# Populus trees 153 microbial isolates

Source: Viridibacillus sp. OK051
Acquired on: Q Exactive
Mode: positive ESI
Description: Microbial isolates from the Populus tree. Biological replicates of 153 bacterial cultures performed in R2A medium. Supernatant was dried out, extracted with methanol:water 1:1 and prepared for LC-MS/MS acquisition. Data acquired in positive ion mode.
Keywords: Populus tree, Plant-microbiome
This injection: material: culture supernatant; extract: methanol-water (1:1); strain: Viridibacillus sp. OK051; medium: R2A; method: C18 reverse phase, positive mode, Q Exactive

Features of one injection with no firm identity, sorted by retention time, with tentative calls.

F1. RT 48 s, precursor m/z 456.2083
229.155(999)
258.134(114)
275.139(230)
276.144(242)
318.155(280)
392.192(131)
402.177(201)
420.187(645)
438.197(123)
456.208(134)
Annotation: Ion C18H34NO12+, likely [M+H]+ of C18H33NO12; structure open. A better scan would help confirm this.
Peak assignments: 456.208: C18H34NO12+ (precursor); 438.197: C18H32NO11+ (H2O lost); 420.187: C18H30NO10+ (2 H2O lost); 402.177: C18H28NO9+ (3 H2O lost); 392.192: C17H30NO9+ (CH2O2 + H2O lost); 318.155: C14H24NO7+; 276.144: C12H22NO6+; 258.134: C12H20NO5+

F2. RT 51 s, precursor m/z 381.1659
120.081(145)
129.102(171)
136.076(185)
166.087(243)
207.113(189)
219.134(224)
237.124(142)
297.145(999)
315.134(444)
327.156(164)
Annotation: Tentative formulas, best first: C18H25N2O7+ (96% of fragment height). If right, neutral C18H24N2O7, [M+H]+. Under C18H25N2O7+: fragment formulas: 327.156 C15H23N2O6+, 315.134 C17H19N2O4+, 297.145 C14H21N2O5+, 237.124 C12H17N2O3+, 219.134 C9H19N2O4+, 207.113 C11H15N2O2+, 166.087 C9H12NO2+. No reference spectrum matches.

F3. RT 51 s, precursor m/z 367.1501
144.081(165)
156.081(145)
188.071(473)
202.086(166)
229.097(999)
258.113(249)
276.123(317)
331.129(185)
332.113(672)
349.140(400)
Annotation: Likely 1-beta-D-Glucopyranosyl-L-tryptophan, NC(Cc1cn(C2OC(CO)C(O)C(O)C2O)c2ccccc12)C(=O)O or a close isomer (C17H22N2O7, [M+H]+).
Ranked candidates for C17H22N2O7 [M+H]+: Tryptophan 2-C-mannoside, NC(Cc1c(C2OC(CO)C(O)C(O)C2O)[nH]c2ccccc12)C(=O)O: 0.30; 1-beta-D-Glucopyranosyl-L-tryptophan, NC(Cc1cn(C2OC(CO)C(O)C(O)C2O)c2ccccc12)C(=O)O: 0.22; O=C(O)C1Cc2c([nH]c3ccccc23)C(C(O)C(O)C(O)C(O)CO)N1: 0.03; not listed: 0.45
Peak assignments: 349.140: C17H21N2O6+ (H2O lost); 332.113: C17H18NO6+ (H2O + NH3 lost); 331.129: C17H19N2O5+ (2 H2O lost); 276.123: C15H18NO4+ (C2H5NO3 lost); 258.113: C15H16NO3+; 229.097: C13H13N2O2+; 202.086: C12H12NO2+; 188.071: C11H10NO2+; 156.081: C11H10N+; 144.081: C10H10N+

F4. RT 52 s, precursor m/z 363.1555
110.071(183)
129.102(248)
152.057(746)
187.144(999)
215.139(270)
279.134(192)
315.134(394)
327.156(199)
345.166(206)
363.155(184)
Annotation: Tentative composition C18H23N2O6+. This ion alone may not settle the call.

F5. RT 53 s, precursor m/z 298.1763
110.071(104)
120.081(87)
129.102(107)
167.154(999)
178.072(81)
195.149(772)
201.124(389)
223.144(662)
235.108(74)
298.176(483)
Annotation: Tentative composition C14H24N3O4+.
Peak assignments: 298.176: C14H24N3O4+ (precursor); 235.108: C12H15N2O3+ (C2H9NO lost); 223.144: C12H19N2O2+ (C2H5NO2 lost); 201.124: C9H17N2O3+ (C5H7NO lost); 195.149: C11H19N2O+; 167.154: C10H19N2+; 110.071: C5H8N3+

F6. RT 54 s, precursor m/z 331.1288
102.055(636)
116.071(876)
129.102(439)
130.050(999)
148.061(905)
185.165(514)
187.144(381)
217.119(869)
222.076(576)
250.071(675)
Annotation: Tentative composition C17H19N2O5+. This ion alone may not settle the call.
Peak assignments: 250.071: C12H12NO5+ (C5H7N lost); 222.076: C11H12NO4+; 148.061: C5H10NO4+; 130.050: C5H8NO3+; 116.071: C5H10NO2+; 102.055: C4H8NO2+

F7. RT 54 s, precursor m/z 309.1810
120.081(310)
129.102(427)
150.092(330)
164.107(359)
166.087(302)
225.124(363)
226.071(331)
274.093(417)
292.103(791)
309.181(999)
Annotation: Ion C16H25N2O4+, likely [M+H]+ of C16H24N2O4; structure open. A better scan would help confirm this.
Peak assignments: 309.181: C16H25N2O4+ (precursor); 225.124: C11H17N2O3+ (C5H8O lost); 166.087: C9H12NO2+; 164.107: C10H14NO+; 150.092: C9H12NO+

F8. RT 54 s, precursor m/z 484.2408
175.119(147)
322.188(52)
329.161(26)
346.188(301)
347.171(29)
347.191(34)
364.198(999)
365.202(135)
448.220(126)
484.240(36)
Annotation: Tentative composition C21H34N5O8+. A better scan would help confirm this.
Peak assignments: 484.240: C21H34N5O8+ (precursor); 448.220: C21H30N5O6+ (2 H2O lost); 322.188: C15H24N5O3+; 175.119: C6H15N4O2+

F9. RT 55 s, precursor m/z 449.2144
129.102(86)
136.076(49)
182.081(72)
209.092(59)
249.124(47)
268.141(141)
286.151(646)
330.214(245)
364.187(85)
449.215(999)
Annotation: Ion C20H29N6O6+, likely [M+H]+ of C20H28N6O6; structure open.
Peak assignments: 449.215: C20H29N6O6+ (precursor); 364.187: C18H26N3O5+ (C2H3N3O lost); 286.151: C11H20N5O4+; 268.141: C11H18N5O3+; 249.124: C13H17N2O3+; 209.092: C10H13N2O3+; 182.081: C9H12NO3+

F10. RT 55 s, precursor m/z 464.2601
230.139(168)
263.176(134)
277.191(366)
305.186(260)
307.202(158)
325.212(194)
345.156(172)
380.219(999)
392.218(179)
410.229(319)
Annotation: Precursor loses 3 H2O to 410.229. Formula: undetermined. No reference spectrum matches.

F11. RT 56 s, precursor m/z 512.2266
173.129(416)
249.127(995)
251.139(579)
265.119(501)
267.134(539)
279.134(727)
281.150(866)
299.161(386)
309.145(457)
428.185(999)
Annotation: By mass alone: 173.129 C8H17N2O2+. Formula: undetermined. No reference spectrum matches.

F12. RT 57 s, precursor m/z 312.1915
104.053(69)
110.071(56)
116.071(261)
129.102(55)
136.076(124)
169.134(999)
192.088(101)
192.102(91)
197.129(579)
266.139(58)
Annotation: [M+H]+ of C15H25N3O4; a weak lead is Pro-Val-Pro, CC(C)C(NC(=O)C1CCCN1)C(=O)N1CCCC1C(=O)O or something close to it.
Ranked candidates for C15H25N3O4 [M+H]+: Pro-Val-Pro, CC(C)C(NC(=O)C1CCCN1)C(=O)N1CCCC1C(=O)O: 0.41; Val-pro-pro, CC(C)C(N)C(=O)N1CCCC1C(=O)N1CCCC1C(=O)O: 0.11; not listed: 0.48
Peak assignments: 266.139: C14H20NO4+ (CH6N2 lost); 197.129: C10H17N2O2+; 192.102: C11H14NO2+; 169.134: C9H17N2O+; 116.071: C5H10NO2+; 110.071: C5H8N3+

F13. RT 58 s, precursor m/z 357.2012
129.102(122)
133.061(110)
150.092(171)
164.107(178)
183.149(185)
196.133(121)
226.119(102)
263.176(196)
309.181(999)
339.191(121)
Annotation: Ion C17H29N2O6+, likely [M+H]+ of C17H28N2O6; structure open. Class: Carboxylic acids and derivatives.
Peak assignments: 339.191: C17H27N2O5+ (H2O lost); 309.181: C16H25N2O4+ (CH4O2 lost); 263.176: C15H23N2O2+ (C2H6O4 lost); 196.133: C11H18NO2+; 183.149: C10H19N2O+; 164.107: C10H14NO+; 150.092: C9H12NO+; 133.061: C4H9N2O3+

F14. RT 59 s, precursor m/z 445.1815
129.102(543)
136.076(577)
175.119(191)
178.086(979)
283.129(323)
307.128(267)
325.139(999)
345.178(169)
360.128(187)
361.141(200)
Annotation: Ion C19H29N2O10+, likely [M+H]+ of C19H28N2O10; structure open.
Peak assignments: 361.141: C18H21N2O6+ (CH8O4 lost); 345.178: C16H27NO7+•; 325.139: C15H21N2O6+; 307.128: C15H19N2O5+; 283.129: C13H19N2O5+; 178.086: C10H12NO2+

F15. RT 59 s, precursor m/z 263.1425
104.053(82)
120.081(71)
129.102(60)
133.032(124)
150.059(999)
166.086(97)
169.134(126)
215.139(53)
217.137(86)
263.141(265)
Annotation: [M+H]+ of C11H22N2O3S; a weak lead is H-Ile-Met-OH, CCC(C)C(N)C(=O)NC(CCSC)C(=O)O or something close to it. Class: Carboxylic acids and derivatives.
Peak assignments: 263.141: C11H23N2O3S+ (precursor); 217.137: C10H21N2OS+ (CH2O2 lost); 215.139: C10H19N2O3+ (CH4S lost); 169.134: C9H17N2O+ (C2H6O2S lost); 166.086: C9H12NO2+ (C2H11NOS lost); 150.059: C5H12NO2S+; 133.032: C5H9O2S+; 104.053: C4H10NS+

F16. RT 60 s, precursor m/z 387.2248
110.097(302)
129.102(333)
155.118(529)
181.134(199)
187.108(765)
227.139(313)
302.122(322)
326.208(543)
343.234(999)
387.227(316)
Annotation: Ion C17H31N4O6+, likely [M+H]+ of C17H30N4O6; structure open.
Peak assignments: 387.227: C17H31N4O6+ (precursor); 343.234: C16H31N4O4+ (CO2 lost); 326.208: C16H28N3O4+ (CH3NO2 lost); 302.122: C11H18N4O6+•; 227.139: C11H19N2O3+; 187.108: C8H15N2O3+; 181.134: C10H17N2O+; 155.118: C8H15N2O+; 110.097: C7H12N+

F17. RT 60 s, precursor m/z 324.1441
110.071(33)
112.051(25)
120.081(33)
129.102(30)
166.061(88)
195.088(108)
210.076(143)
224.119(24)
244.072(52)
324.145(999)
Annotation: Tentative composition C16H22NO6+. The call may need more than this one scan.

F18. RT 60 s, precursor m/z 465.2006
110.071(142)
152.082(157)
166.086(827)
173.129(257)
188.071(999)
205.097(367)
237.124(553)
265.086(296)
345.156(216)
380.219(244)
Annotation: By mass alone: 173.129 C8H17N2O2+, 152.082 C7H10N3O+, 110.071 C5H8N3+. Formula: undetermined. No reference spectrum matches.

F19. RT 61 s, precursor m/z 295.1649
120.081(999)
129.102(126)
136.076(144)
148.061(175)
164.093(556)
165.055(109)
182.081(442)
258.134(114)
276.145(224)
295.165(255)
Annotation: [M+H]+ of C15H22N2O4; a weak lead is H-Tyr-Leu-OH, CC(C)CC(NC(=O)C(N)Cc1ccc(O)cc1)C(=O)O or something close to it.
Peak assignments: 295.165: C15H23N2O4+ (precursor); 182.081: C9H12NO3+; 165.055: C9H9O3+; 148.061: C5H10NO4+

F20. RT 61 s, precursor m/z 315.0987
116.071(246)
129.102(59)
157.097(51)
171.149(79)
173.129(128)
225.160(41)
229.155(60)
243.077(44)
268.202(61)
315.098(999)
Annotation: By mass alone: 157.097 C7H13N2O2+, 116.071 C5H10NO2+. Formula: undetermined. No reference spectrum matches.

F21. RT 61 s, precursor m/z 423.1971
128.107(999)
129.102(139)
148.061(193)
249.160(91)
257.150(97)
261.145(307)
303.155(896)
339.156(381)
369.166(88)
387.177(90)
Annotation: [M+H]+ of C17H30N2O10; a weak lead is N-Fructosyl isoleucylglutamate, CCC(C)C(NCC1(O)OCC(O)C(O)C1O)C(=O)NC(CCC(=O)O)C(=O)O or something close to it.
Peak assignments: 387.177: C17H27N2O8+ (2 H2O lost); 369.166: C17H25N2O7+ (3 H2O lost); 339.156: C16H23N2O6+ (CH8O4 lost); 303.155: C13H23N2O6+; 261.145: C11H21N2O5+; 257.150: C12H21N2O4+; 249.160: C14H21N2O2+; 148.061: C5H10NO4+; 128.107: C7H14NO+

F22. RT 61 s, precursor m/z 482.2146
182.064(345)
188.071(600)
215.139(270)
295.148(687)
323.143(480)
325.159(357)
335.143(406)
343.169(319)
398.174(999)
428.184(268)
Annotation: Precursor loses 3 H2O to 428.184. Tentative formulas, best first: C23H36N3O4S2+ (96% of fragment height). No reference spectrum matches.

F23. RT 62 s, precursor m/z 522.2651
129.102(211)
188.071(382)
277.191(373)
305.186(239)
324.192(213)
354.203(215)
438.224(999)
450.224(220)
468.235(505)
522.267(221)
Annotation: Precursor loses 3 H2O to 468.235. Formula: undetermined. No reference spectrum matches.

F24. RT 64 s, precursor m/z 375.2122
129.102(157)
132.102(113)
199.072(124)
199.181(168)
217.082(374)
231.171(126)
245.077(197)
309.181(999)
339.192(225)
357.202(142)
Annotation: Ion C17H31N2O7+, likely [M+H]+ of C17H30N2O7; structure open.
Peak assignments: 357.202: C17H29N2O6+ (H2O lost); 339.192: C17H27N2O5+ (2 H2O lost); 309.181: C16H25N2O4+ (CH6O3 lost); 245.077: C9H13N2O6+; 231.171: C11H23N2O3+; 217.082: C8H13N2O5+; 199.181: C11H23N2O+; 199.072: C8H11N2O4+; 132.102: C6H14NO2+

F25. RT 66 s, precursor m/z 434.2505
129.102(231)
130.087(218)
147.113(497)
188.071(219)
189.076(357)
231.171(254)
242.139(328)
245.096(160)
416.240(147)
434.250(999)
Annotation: Ion C19H36N3O8+, likely [M+H]+ of C19H35N3O8; structure open.
Peak assignments: 434.250: C19H36N3O8+ (precursor); 416.240: C19H34N3O7+ (H2O lost); 242.139: C12H20NO4+; 231.171: C11H23N2O3+; 189.076: C8H13O5+; 188.071: C11H10NO2+; 147.113: C6H15N2O2+; 130.087: C6H12NO2+

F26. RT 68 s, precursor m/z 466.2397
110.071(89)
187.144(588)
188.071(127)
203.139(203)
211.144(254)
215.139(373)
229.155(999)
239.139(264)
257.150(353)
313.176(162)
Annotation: Tentative composition C19H36N3O10+.
Peak assignments: 313.176: C15H25N2O5+; 257.150: C12H21N2O4+; 239.139: C12H19N2O3+; 229.155: C11H21N2O3+; 215.139: C10H19N2O3+; 211.144: C11H19N2O2+; 203.139: C9H19N2O3+; 188.071: C11H10NO2+; 187.144: C9H19N2O2+; 110.071: C5H8N3+

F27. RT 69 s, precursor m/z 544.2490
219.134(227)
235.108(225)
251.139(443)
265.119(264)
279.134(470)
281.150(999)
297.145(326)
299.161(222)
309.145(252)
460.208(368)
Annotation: Tentative composition C24H38N3O11+.
Peak assignments: 460.208: C23H30N3O7+ (CH8O4 lost); 309.145: C15H21N2O5+; 299.161: C14H23N2O5+; 297.145: C14H21N2O5+; 281.150: C14H21N2O4+; 279.134: C14H19N2O4+; 265.119: C13H17N2O4+; 251.139: C13H19N2O3+; 235.108: C12H15N2O3+; 219.134: C9H19N2O4+

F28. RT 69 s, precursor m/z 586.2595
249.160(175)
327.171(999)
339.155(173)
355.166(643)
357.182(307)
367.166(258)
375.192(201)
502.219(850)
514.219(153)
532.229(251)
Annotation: Precursor loses 3 H2O to 532.229. Formula: undetermined. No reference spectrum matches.

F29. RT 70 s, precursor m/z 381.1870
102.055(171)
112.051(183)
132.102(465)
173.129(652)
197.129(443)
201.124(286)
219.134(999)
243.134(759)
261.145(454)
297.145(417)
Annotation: Ion C15H29N2O9+, likely [M+H]+ of C15H28N2O9; structure open. Class: Carboxylic acids and derivatives.
Peak assignments: 297.145: C14H21N2O5+ (CH8O4 lost); 261.145: C11H21N2O5+; 243.134: C11H19N2O4+; 219.134: C9H19N2O4+; 201.124: C9H17N2O3+; 197.129: C10H17N2O2+; 173.129: C8H17N2O2+; 132.102: C6H14NO2+; 102.055: C4H8NO2+

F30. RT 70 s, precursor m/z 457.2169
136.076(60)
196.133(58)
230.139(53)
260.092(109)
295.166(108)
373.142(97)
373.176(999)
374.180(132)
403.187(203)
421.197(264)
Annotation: Ion C21H33N2O9+, likely [M+H]+ of C21H32N2O9; structure open.
Peak assignments: 421.197: C21H29N2O7+ (2 H2O lost); 403.187: C21H27N2O6+ (3 H2O lost); 373.176: C20H25N2O5+ (CH8O4 lost); 295.166: C15H23N2O4+; 230.139: C11H20NO4+; 196.133: C11H18NO2+
